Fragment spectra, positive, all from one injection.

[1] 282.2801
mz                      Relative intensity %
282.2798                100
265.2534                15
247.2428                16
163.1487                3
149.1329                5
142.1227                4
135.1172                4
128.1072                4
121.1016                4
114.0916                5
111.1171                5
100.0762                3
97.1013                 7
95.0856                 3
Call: Neutral losses: NH3 to 265.2534, H2O + NH3 to 247.2428. A weak lead: FA 18:1 amide, C18H35NO, [M+H]+. RT = 8.8 min

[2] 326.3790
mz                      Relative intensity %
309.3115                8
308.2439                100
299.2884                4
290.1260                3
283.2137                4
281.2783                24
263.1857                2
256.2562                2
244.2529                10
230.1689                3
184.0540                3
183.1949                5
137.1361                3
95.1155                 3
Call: Best ion formula, uncertain: C22H48N+. Much of the strong signal is not assigned to this ion. RT = 8.8 min

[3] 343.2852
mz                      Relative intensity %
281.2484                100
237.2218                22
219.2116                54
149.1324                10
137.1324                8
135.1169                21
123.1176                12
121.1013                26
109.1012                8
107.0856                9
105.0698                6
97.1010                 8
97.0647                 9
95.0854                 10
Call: Tentatively 2-(2-hydroxyethoxy)ethyl (Z)-hexadec-9-enoate, CCCCCCC=CCCCCCCCC(=O)OCCOCCO or a related isomer (C20H38O4, [M+H]+). RT = 8.9 min.
Possible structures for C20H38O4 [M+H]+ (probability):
  2-(2-hydroxyethoxy)ethyl (Z)-hexadec-9-enoate, CCCCCCC=CCCCCCCCC(=O)OCCOCCO 0.61
  something else 0.39

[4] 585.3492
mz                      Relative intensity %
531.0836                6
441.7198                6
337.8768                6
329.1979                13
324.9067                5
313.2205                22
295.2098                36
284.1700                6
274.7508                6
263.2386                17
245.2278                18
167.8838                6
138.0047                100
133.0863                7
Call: By mass alone: 133.0863 C6H13O3+. RT = 8.9 min

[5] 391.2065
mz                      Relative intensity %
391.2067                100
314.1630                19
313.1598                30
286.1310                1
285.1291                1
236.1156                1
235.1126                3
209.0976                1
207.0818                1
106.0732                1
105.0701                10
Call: Neutral losses: C6H6 to 313.1598. By mass alone: 105.0701 C8H9+. Candidate ion formulas, none certain: C21H31N2O3S+ (86% of fragment height). RT = 9.0 min

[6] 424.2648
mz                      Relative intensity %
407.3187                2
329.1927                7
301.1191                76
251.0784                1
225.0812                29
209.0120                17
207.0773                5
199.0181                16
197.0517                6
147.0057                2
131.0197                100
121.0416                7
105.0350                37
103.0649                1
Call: The ion is C30H34NO+. A better scan would help confirm this. Much of the strong signal is not assigned to this ion. RT = 9.2 min

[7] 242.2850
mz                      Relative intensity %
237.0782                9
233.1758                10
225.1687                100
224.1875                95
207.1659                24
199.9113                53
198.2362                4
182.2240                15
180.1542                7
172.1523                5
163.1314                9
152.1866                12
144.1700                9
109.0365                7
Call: Best ion formula, uncertain: C16H36N+. Much of the strong signal is not assigned to this ion. RT = 9.3 min

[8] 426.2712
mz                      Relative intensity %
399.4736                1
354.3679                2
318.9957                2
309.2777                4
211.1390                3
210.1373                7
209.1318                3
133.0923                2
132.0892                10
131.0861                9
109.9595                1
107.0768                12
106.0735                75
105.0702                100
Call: By mass alone: 131.0861 C10H11+, 105.0702 C8H9+. RT = 9.3 min

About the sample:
Species: Homo sapiens
MS platform: LTQ Orbitrap Velos
Study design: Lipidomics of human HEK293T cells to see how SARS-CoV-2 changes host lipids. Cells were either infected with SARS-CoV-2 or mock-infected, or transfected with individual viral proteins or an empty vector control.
Treatment: mock infection
Strain: HEK293T-ACE2
Material: cells
Data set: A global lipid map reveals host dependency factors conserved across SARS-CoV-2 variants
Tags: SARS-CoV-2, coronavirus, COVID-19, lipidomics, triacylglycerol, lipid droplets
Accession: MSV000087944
